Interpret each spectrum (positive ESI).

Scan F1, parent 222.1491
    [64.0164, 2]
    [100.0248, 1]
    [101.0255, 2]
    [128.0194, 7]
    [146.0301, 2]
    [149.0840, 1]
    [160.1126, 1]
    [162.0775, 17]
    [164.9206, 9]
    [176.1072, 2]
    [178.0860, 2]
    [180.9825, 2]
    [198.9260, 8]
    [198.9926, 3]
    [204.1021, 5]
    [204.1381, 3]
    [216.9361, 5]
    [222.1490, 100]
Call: Tentative composition C13H20NO2+. Another ion of the same compound would help confirm this. RT 54 s.

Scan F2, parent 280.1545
    [74.0972, 2] (C4H12N+)
    [98.0606, 2] (C5H8NO+)
    [118.0504, 3] (C4H8NO3+)
    [126.0551, 2] (C6H8NO2+)
    [152.0703, 1] (C8H10NO2+)
    [162.0914, 1] (C10H12NO+)
    [164.9204, 6]
    [194.1006, 1]
    [194.1185, 2] (C11H16NO2+)
    [220.0968, 2] (C12H14NO3+)
    [220.1339, 2] (C13H18NO2+)
    [223.2328, 1]
    [234.1499, 1] (C14H20NO2+)
    [262.0767, 2]
    [262.1086, 2]
    [262.1473, 2]
    [274.9008, 3]
    [280.1552, 100] (precursor)
Call: Tentative composition C15H22NO4+. RT 55 s.

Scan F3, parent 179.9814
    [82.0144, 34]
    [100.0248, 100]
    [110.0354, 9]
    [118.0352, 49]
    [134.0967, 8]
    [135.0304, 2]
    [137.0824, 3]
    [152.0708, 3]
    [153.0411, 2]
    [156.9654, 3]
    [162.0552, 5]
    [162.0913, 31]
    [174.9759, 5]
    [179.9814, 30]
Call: Mass differences fit SO3 to 100.0248. RT 55 s.

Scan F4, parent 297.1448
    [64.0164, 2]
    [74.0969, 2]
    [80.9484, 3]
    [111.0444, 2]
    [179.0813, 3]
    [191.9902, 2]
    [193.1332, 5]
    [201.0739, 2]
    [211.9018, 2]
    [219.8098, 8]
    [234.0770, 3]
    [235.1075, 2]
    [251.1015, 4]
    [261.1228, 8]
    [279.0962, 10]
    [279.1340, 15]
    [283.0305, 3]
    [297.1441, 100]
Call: Tentative composition C14H21N2O5+. This scan alone may not settle the call. RT 55 s.

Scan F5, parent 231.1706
    [55.0550, 2]
    [56.0503, 2]
    [69.0705, 10] (C5H9+)
    [79.0550, 5] (C6H7+)
    [83.0498, 2]
    [96.0813, 8] (C6H10N+)
    [97.0651, 3]
    [100.0761, 100] (C5H10NO+)
    [100.1124, 7] (C6H14N+)
    [101.0601, 26] (C5H9O2+)
    [113.1075, 3]
    [114.0916, 25] (C6H12NO+)
    [118.0865, 36] (C5H12NO2+)
    [195.1493, 2]
    [208.9552, 3]
    [213.1599, 17] (C11H21N2O2+)
    [214.1438, 92] (C11H20NO3+)
    [231.1707, 55] (precursor)
Call: [M+H]+ of C11H22N2O3; a weak lead is 5-(6-aminohexanoylamino)pentanoic acid, NCCCCCC(=O)NCCCCC(=O)O or something close to it. RT 56 s.
Candidates for C11H22N2O3 [M+H]+, with the chance of each: 5-(6-aminohexanoylamino)pentanoic acid, NCCCCCC(=O)NCCCCC(=O)O (0.38); other (0.62)

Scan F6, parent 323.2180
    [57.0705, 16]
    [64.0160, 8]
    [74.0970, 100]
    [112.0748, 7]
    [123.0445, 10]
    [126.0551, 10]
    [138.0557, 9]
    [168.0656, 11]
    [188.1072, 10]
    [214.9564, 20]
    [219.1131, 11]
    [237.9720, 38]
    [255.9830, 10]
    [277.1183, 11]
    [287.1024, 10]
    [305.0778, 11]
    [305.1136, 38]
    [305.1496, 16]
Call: Low-mass fragments fit 123.0445 C7H7O2+, 74.0970 C4H12N+, 57.0705 C4H9+. RT 56 s.

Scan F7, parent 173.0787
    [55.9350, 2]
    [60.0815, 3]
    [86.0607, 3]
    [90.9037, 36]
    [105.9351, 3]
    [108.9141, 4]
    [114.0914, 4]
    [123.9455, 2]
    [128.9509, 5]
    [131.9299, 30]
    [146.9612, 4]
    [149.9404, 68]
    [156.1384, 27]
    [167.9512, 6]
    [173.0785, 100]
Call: Tentative composition C6H14NaO4+. Some main peaks are unassigned, so the spectrum may be mixed. RT 56 s.

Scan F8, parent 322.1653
    [57.0707, 2] (C4H9+)
    [72.0811, 3] (C4H10N+)
    [74.0927, 3]
    [74.0969, 14] (C4H12N+)
    [80.0498, 3] (C5H6N+)
    [100.0766, 2] (C5H10NO+)
    [152.0711, 2] (C8H10NO2+)
    [160.0745, 2]
    [166.1230, 3] (C10H16NO+)
    [209.2489, 2]
    [220.8313, 9]
    [304.0890, 3]
    [304.1246, 5]
    [305.1160, 2]
    [322.1655, 100] (precursor)
Call: Tentative composition C17H24NO5+. This scan alone may not settle the call. RT 57 s.

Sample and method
Source given for the study: environmental samples
Acquired on: Q Exactive
Method: LC-MS/MS positive mode, Q Exactive
Setting: shipboard incubation experiment
Material: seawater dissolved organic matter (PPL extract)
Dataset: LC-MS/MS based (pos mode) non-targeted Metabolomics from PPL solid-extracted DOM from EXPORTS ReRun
Tags: dom, EXPORTS, Marine Metabolomics
